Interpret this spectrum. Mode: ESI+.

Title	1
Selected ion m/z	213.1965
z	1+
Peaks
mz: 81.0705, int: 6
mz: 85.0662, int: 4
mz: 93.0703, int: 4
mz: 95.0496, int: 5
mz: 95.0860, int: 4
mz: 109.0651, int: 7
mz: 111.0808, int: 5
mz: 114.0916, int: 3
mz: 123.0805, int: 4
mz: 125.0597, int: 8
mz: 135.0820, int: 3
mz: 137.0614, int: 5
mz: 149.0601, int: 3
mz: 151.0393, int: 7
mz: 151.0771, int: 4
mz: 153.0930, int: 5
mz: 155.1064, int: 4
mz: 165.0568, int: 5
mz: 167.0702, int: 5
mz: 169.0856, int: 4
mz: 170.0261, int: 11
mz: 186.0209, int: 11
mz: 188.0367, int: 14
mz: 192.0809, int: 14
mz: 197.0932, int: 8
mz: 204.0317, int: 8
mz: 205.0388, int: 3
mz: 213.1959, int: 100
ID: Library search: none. Formula: undetermined. Low-mass fragments fit 114.0916 C6H12NO+, 111.0808 C7H11O+, 95.0860 C7H11+, 81.0705 C6H9+. tR 66 s.

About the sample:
Source given for the study: environmental samples
Instrument: Q Exactive
Study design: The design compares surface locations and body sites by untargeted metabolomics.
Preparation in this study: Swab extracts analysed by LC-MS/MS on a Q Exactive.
Material: car surface swab
Area: passenger
Project: MS Human habitat Group 3
